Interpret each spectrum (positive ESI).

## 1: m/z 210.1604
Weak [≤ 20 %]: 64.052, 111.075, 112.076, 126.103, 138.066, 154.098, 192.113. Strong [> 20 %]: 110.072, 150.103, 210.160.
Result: Low-mass fragments fit 150.103 C8H12N3+, 126.103 C6H12N3+, 112.076 C6H10NO+. No confident formula. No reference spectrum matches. Retention time: 1.3 min.

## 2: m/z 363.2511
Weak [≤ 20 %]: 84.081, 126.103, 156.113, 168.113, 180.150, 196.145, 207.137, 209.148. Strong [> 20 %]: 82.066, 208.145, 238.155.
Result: Low-mass fragments fit 156.113 C7H14N3O+, 126.103 C6H12N3+, 82.066 C5H8N+. No confident formula. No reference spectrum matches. Retention time: 1.3 min.

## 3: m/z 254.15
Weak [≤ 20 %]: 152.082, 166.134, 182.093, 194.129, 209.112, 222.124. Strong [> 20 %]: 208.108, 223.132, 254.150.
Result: Low-mass fragments fit 152.082 C7H10N3O+. No confident formula. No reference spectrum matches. Retention time: 1.3 min.

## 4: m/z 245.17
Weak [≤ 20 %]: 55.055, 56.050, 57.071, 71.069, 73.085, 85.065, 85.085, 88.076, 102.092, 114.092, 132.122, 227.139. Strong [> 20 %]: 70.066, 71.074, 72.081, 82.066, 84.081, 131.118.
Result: Low-mass fragments fit 131.118 C6H15N2O+, 84.081 C5H10N+, 82.066 C5H8N+, 72.081 C4H10N+, 70.066 C4H8N+. Often a marker: 84.081 (lysine or pipecolate immonium), 70.066 (proline immonium); isomers are possible. No confident formula. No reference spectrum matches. Retention time: 1.3 min.

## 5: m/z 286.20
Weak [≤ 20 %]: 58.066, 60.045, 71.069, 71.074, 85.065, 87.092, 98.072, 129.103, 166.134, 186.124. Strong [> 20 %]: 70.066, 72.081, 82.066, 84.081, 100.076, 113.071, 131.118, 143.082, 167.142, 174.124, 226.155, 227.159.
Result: Low-mass fragments fit 100.076 C5H10NO+, 84.081 C5H10N+, 82.066 C5H8N+, 72.081 C4H10N+, 70.066 C4H8N+. Often a marker: 84.081 (lysine or pipecolate immonium), 70.066 (proline immonium); isomers are possible. No confident formula. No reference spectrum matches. Retention time: 1.3 min.

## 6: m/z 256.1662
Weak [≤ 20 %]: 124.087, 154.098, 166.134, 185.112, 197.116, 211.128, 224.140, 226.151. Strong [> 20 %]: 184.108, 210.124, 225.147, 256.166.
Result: Low-mass fragments fit 166.134 C9H16N3+. No confident formula. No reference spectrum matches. Retention time: 1.3 min.

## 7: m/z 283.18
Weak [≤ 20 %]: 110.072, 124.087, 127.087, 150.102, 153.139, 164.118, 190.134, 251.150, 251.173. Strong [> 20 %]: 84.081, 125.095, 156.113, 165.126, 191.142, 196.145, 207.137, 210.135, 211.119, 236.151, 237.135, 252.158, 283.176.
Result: Low-mass fragments fit 153.139 C9H17N2+, 127.087 C6H11N2O+, 84.081 C5H10N+. Often a marker: 84.081 (lysine or pipecolate immonium); isomers are possible. No confident formula. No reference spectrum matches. Retention time: 1.3 min.

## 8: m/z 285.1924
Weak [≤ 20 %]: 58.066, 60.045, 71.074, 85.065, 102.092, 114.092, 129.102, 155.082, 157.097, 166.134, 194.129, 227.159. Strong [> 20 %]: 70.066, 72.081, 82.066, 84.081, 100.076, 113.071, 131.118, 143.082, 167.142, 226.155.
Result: Low-mass fragments fit 100.076 C5H10NO+, 84.081 C5H10N+, 82.066 C5H8N+, 72.081 C4H10N+, 70.066 C4H8N+. Often a marker: 84.081 (lysine or pipecolate immonium), 70.066 (proline immonium); isomers are possible. No confident formula. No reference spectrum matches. Retention time: 1.3 min.

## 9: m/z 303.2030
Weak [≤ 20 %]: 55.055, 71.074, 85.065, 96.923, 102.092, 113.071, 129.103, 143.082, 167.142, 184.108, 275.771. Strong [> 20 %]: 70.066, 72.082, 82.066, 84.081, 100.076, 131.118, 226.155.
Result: Low-mass fragments fit 131.118 C6H15N2O+, 100.076 C5H10NO+, 84.081 C5H10N+, 72.082 C4H10N+, 70.066 C4H8N+. Often a marker: 84.081 (lysine or pipecolate immonium), 70.066 (proline immonium); isomers are possible. No confident formula. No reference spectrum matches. Retention time: 1.4 min.

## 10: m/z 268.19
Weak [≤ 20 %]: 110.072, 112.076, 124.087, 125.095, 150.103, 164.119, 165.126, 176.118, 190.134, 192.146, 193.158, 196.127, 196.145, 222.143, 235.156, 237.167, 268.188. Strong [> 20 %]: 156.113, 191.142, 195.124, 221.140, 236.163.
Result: Low-mass fragments fit 112.076 C6H10NO+. No confident formula. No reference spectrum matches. Retention time: 1.4 min.

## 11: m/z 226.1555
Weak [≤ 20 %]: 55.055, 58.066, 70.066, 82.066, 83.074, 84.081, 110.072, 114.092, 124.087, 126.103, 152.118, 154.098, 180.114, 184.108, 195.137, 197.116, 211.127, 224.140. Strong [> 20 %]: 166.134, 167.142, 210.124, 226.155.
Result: Low-mass fragments fit 166.134 C9H16N3+, 154.098 C7H12N3O+, 114.092 C6H12NO+, 82.066 C5H8N+, 58.066 C3H8N+. No confident formula. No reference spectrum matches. Retention time: 1.4 min.

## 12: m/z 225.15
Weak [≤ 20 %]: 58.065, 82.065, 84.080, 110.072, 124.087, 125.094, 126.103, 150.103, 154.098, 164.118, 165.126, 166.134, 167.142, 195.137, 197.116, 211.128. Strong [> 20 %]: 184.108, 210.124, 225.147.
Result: No confident formula. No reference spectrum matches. Retention time: 1.4 min.

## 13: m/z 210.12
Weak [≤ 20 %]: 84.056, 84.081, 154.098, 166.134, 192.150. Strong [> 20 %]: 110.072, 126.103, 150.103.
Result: Low-mass fragments fit 126.103 C6H12N3+. No confident formula. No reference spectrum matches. Retention time: 1.4 min.

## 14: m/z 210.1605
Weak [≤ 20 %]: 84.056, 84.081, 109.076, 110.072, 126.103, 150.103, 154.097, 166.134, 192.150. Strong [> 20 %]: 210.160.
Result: Low-mass fragments fit 166.134 C9H16N3+, 154.097 C7H12N3O+, 150.103 C8H12N3+, 126.103 C6H12N3+, 84.081 C5H10N+. No confident formula. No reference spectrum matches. Retention time: 1.4 min.

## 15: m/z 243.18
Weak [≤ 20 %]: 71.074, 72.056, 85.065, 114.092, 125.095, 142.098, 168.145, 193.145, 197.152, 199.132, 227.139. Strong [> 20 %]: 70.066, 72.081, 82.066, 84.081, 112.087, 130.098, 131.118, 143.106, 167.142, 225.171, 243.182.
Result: Low-mass fragments fit 131.118 C6H15N2O+, 130.098 C5H12N3O+, 85.065 C5H9O+, 72.081 C4H10N+. No confident formula. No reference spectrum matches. Retention time: 1.4 min.

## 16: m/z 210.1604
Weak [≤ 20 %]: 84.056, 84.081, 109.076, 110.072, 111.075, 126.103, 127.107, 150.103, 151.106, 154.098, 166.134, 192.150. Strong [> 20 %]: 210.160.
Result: Low-mass fragments fit 166.134 C9H16N3+, 154.098 C7H12N3O+, 150.103 C8H12N3+, 84.081 C5H10N+. No confident formula. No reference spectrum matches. Retention time: 1.4 min.

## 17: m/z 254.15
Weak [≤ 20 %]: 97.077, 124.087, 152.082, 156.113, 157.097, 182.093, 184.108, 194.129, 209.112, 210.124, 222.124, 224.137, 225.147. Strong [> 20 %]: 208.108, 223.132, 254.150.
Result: Low-mass fragments fit 157.097 C7H13N2O2+, 152.082 C7H10N3O+, 97.077 C5H9N2+. No confident formula. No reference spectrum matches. Retention time: 1.4 min.

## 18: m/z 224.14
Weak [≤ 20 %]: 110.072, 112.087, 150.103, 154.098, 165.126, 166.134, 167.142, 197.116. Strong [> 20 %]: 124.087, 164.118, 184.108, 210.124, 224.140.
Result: Low-mass fragments fit 166.134 C9H16N3+, 164.118 C9H14N3+, 154.098 C7H12N3O+. No confident formula. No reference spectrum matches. Retention time: 1.4 min.

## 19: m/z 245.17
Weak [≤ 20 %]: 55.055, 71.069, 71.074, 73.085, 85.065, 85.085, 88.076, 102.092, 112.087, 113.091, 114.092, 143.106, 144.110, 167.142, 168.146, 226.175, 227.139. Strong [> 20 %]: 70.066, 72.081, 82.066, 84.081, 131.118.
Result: Low-mass fragments fit 131.118 C6H15N2O+, 84.081 C5H10N+, 82.066 C5H8N+, 72.081 C4H10N+, 70.066 C4H8N+. Often a marker: 84.081 (lysine or pipecolate immonium), 70.066 (proline immonium); isomers are possible. No confident formula. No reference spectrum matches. Retention time: 1.4 min.

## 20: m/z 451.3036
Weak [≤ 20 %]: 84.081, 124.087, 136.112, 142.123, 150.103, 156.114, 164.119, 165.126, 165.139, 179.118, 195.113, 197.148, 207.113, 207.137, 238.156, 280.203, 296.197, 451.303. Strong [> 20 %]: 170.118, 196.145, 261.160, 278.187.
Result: Low-mass fragments fit 170.118 C9H16NO2+, 165.139 C10H17N2+, 164.119 C9H14N3+, 136.112 C9H14N+, 84.081 C5H10N+. No confident formula. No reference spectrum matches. Retention time: 1.4 min.

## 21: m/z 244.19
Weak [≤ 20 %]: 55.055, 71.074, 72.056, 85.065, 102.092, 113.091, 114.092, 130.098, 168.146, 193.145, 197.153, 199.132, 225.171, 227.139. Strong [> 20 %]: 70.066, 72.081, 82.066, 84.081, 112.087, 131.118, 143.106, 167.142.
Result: Low-mass fragments fit 85.065 C5H9O+, 84.081 C5H10N+, 82.066 C5H8N+, 72.081 C4H10N+, 70.066 C4H8N+. Often a marker: 84.081 (lysine or pipecolate immonium), 70.066 (proline immonium); isomers are possible. No confident formula. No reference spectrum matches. Retention time: 1.4 min.

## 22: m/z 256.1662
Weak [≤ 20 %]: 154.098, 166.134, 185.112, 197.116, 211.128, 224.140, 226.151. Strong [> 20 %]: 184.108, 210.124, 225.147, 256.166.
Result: Low-mass fragments fit 166.134 C9H16N3+, 154.098 C7H12N3O+. No confident formula. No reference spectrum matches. Retention time: 1.4 min.

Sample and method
Organism: Euphorbiaceae
MS platform: Q-Exactive Plus
Preparation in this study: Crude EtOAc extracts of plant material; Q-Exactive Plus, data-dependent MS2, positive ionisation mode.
Extract: ethyl acetate
Material: plant crude extract
Method: Q-Exactive Plus, ddMS2, positive mode
Setting: New Caledonia
Data set: New Caledonian Euphorbiaceae part1
Tags: euphorbiaceae, new-caledonia
Repository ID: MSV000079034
